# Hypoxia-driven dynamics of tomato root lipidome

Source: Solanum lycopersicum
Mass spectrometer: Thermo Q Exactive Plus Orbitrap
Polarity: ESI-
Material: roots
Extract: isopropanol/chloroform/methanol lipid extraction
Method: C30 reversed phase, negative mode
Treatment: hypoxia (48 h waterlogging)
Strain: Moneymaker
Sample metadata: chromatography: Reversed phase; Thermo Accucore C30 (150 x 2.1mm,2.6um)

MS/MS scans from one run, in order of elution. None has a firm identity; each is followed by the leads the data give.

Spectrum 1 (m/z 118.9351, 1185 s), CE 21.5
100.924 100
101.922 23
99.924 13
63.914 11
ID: Likely inorganic or metal-containing ion. This scan alone may not settle the call. The spectrum may be mixed.

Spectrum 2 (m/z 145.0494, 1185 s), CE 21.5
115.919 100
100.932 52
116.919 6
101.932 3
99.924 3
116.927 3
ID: Likely inorganic or metal-containing ion. The spectrum may be mixed.

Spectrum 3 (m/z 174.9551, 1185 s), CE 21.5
146.960 100 C3ClN2O3- (loss of CO)
174.955 26 C4ClN2O4- precursor
112.984 6
99.924 6
158.890 5
115.919 4
ID: Tentative composition C4ClN2O4-.
Chance of each structure for C4HClN2O4 [M-H]-: 1-chloro-1,3-diazinane-2,4,5,6-tetrone, O=C1NC(=O)N(Cl)C(=O)C1=O, p=13% | O=C1NC(=O)C(=O)N(Cl)C1=O (in silico), p=9% | other, p=78%

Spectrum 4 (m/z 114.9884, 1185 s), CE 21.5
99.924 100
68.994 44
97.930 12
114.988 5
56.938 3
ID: Likely inorganic or metal-containing ion. This scan alone may not settle the call. The spectrum may be mixed.

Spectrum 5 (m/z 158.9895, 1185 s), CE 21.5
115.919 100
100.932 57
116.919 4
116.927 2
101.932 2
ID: Likely inorganic or metal-containing ion. The spectrum may be mixed.

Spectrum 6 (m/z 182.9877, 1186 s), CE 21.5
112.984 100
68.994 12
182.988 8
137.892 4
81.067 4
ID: Likely inorganic or metal-containing ion. This scan alone may not settle the call.

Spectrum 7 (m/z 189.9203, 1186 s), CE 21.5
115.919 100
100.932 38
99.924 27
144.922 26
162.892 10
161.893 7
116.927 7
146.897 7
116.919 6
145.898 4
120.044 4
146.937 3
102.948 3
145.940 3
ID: Likely inorganic or metal-containing ion.

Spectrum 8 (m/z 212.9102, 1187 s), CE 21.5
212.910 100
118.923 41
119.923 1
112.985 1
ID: Likely inorganic or metal-containing ion.

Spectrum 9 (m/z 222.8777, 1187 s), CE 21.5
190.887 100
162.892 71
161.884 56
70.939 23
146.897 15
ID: Likely inorganic or metal-containing ion.

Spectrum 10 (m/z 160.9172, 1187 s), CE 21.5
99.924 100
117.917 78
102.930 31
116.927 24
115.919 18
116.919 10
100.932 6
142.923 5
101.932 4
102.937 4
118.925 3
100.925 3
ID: Likely inorganic or metal-containing ion. The spectrum may be mixed.

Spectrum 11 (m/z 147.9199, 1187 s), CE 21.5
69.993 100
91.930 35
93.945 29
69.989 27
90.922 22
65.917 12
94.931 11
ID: Likely inorganic or metal-containing ion. This scan alone may not settle the call.

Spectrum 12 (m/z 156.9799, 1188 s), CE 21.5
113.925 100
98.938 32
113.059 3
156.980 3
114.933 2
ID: Likely inorganic or metal-containing ion.

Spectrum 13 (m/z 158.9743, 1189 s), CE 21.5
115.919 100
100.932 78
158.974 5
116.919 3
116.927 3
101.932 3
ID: Likely inorganic or metal-containing ion.

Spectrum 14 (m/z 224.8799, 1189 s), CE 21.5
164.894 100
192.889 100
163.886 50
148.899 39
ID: Likely inorganic or metal-containing ion.

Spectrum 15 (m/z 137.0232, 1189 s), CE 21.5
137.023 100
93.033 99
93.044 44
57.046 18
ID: Likely inorganic or metal-containing ion. This scan alone may not settle the call. The spectrum may be mixed.

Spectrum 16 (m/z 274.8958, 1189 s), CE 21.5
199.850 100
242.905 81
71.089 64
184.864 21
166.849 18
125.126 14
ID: Likely inorganic or metal-containing ion.

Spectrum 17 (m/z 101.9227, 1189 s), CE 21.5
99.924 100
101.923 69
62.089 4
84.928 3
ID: Likely inorganic or metal-containing ion. This scan alone may not settle the call. The spectrum may be mixed.

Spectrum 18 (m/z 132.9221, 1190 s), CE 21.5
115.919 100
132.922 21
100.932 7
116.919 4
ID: Likely inorganic or metal-containing ion. This scan alone may not settle the call.

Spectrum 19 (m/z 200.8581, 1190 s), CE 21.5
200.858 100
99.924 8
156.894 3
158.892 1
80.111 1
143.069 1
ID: Likely inorganic or metal-containing ion.

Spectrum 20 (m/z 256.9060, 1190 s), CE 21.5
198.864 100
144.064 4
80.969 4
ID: Likely inorganic or metal-containing ion. This scan alone may not settle the call.

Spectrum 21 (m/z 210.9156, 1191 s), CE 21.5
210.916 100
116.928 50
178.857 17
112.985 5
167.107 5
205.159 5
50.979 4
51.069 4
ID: Likely inorganic or metal-containing ion. This scan alone may not settle the call.

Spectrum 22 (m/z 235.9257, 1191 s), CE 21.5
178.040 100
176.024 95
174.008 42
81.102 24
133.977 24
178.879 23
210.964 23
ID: Likely inorganic or metal-containing ion. This scan alone may not settle the call.
